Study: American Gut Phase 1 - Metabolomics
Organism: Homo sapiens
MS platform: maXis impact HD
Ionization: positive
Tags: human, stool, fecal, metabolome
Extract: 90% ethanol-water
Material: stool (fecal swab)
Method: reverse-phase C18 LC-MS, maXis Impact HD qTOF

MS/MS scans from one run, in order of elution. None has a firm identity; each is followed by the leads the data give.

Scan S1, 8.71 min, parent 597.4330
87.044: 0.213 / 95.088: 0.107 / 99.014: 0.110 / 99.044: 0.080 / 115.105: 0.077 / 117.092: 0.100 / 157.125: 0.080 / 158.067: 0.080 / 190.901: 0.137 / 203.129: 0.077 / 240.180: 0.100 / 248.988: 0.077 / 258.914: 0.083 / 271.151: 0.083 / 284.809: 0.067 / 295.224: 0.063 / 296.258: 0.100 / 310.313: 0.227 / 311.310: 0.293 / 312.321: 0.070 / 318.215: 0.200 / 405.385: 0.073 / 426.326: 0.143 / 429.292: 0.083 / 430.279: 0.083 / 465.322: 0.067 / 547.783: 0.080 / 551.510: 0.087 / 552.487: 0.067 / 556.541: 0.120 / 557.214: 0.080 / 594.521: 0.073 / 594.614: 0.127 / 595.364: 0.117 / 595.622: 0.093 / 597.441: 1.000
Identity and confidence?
Fragments with one fitting formula: 117.092 C6H13O2+, 87.044 C4H7O2+.

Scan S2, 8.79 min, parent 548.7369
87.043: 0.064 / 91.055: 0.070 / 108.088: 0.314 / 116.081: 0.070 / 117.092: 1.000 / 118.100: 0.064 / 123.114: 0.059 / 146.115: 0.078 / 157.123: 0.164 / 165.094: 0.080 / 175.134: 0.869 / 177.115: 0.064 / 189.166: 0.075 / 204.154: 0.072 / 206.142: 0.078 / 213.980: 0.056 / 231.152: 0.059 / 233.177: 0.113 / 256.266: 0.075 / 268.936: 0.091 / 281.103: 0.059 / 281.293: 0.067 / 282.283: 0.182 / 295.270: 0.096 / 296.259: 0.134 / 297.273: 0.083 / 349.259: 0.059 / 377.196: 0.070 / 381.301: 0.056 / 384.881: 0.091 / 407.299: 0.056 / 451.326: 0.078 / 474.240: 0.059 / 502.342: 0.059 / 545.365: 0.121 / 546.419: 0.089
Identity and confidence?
Fragments with one fitting formula: 157.123 C9H17O2+, 116.081 C4H10N3O+, 91.055 C7H7+.

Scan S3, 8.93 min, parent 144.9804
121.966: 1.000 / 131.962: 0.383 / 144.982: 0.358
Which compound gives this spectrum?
Reads as inorganic or metal-containing ion. Estimated probability 0.80.

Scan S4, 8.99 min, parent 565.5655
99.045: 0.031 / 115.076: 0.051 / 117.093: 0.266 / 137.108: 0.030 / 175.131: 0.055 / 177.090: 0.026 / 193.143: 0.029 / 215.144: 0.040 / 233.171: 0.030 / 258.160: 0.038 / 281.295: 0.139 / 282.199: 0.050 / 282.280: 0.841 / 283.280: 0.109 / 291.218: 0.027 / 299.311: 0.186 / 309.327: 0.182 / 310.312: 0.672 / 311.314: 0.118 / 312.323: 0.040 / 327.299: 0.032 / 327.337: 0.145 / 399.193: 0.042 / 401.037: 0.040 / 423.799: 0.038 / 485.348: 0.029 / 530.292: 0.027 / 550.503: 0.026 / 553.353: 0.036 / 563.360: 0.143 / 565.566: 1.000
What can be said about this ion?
[M+H]+ of C36H72N2O2; probably N-[2-(hexadecanoylamino)ethyl]octadecanamide, CCCCCCCCCCCCCCCCCC(=O)NCCNC(=O)CCCCCCCCCCCCCCC or a near isomer.

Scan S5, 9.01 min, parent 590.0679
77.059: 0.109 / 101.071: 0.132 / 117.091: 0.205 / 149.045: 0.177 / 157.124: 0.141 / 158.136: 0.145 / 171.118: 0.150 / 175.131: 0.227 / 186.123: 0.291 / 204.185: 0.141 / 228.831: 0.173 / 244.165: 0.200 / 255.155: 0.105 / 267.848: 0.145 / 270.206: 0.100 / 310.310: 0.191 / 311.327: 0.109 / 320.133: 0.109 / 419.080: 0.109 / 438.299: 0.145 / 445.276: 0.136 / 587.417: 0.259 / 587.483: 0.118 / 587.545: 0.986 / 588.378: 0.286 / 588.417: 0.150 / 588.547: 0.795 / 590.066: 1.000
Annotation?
Reads as inorganic or metal-containing ion. This scan alone may not settle the call. Estimated probability 0.78.

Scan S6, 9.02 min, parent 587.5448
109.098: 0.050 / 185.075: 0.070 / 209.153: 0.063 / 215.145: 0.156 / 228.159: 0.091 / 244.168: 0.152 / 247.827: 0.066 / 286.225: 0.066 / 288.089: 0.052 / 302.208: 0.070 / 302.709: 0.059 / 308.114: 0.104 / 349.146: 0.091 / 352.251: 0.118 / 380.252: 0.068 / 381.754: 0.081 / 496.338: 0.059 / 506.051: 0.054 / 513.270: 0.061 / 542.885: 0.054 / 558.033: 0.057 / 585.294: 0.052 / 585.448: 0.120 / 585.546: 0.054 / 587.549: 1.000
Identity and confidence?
Best ion formula, uncertain: C36H72N2NaO2+. This ion alone may not settle the call.

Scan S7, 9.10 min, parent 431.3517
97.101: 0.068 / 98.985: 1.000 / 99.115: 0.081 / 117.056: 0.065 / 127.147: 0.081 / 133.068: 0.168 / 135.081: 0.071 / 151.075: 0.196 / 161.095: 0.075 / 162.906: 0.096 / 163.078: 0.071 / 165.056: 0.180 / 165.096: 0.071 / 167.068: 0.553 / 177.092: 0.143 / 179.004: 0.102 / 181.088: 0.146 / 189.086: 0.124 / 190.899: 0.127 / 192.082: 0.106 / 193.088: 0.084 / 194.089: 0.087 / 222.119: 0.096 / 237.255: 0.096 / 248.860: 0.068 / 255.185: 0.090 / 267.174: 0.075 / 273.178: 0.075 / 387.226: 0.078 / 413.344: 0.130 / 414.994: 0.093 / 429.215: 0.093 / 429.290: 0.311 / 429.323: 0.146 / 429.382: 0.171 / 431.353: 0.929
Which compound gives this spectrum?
Best ion formula, uncertain: C28H47O3+. Some main peaks are unassigned, so the spectrum may be mixed.

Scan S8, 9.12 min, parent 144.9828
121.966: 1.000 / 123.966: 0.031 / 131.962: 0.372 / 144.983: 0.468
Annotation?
Reads as inorganic or metal-containing ion. Estimated probability 0.80.

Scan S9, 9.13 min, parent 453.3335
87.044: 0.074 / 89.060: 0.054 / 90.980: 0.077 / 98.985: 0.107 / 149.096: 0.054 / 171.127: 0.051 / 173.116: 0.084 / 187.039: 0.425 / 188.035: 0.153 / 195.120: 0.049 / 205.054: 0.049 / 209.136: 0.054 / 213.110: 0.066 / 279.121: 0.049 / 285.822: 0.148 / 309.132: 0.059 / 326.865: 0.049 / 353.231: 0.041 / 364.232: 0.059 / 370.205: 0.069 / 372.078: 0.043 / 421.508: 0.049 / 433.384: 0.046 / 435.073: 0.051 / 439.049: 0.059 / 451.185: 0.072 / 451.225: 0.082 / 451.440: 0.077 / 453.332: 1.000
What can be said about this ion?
Best ion formula, uncertain: C30H45O3+. This scan alone may not settle the call.

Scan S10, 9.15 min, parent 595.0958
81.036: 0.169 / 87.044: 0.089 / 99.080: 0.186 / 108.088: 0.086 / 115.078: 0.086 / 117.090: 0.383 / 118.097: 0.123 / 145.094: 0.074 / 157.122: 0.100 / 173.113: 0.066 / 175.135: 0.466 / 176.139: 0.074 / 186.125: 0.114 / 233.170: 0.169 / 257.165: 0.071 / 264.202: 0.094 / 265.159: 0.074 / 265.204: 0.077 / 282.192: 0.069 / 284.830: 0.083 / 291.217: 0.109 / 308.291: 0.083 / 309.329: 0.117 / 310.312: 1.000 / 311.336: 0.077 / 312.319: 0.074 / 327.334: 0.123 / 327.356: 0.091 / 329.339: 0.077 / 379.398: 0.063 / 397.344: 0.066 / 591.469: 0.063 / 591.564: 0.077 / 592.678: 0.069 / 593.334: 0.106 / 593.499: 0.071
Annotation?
Fragments with one fitting formula: 118.097 C4H12N3O+, 87.044 C4H7O2+.

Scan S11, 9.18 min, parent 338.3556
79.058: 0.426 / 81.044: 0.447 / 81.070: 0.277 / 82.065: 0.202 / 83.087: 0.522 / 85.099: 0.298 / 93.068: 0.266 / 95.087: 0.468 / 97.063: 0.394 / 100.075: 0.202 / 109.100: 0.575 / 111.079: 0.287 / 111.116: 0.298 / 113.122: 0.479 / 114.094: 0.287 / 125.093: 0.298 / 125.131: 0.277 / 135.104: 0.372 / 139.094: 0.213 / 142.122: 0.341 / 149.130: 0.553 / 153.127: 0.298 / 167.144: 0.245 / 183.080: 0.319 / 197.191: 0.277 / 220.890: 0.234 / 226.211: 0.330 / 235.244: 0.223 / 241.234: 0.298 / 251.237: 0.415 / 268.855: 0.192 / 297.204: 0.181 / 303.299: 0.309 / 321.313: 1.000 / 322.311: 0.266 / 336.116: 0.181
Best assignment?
Fragments with one fitting formula: 125.131 C9H17+, 111.116 C8H15+, 109.100 C8H13+, 82.065 C5H8N+, 81.070 C6H9+, 81.044 C4H5N2+.

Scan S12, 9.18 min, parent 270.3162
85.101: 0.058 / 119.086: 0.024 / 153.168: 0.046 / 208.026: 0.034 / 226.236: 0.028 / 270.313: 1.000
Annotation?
The ion is C18H40N+.

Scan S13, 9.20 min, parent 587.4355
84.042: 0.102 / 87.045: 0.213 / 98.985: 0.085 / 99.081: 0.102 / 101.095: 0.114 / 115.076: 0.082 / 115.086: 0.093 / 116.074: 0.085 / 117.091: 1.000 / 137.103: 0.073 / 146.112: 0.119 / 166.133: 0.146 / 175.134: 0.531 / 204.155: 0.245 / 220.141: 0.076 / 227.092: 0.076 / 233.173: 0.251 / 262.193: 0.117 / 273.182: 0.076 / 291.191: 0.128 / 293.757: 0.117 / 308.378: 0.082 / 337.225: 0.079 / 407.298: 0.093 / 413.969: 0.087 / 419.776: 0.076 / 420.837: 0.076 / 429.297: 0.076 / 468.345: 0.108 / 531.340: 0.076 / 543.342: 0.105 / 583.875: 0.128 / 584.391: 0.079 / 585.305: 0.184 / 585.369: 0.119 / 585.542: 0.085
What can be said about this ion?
Fragments with one fitting formula: 166.133 C9H16N3+, 115.086 C5H11N2O+, 115.076 C6H11O2+, 99.081 C6H11O+, 87.045 C4H7O2+.

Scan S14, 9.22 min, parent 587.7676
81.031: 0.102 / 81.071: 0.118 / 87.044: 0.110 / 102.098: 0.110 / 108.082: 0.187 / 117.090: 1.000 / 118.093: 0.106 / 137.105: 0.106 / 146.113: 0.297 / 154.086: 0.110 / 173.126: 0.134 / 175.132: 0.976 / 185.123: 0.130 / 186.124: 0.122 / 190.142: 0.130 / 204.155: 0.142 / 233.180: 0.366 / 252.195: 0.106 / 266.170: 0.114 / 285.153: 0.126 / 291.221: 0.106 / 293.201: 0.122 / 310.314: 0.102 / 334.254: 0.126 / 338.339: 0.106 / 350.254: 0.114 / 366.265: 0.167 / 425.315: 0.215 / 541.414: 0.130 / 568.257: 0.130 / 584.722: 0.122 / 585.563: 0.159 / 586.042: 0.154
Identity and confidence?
Fragments with one fitting formula: 154.086 C8H12NO2+, 87.044 C4H7O2+, 81.071 C6H9+.

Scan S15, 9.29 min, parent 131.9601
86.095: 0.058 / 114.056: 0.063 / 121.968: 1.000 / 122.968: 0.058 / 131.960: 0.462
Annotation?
Reads as inorganic or metal-containing ion. This scan alone may not settle the call. Estimated probability 0.69.
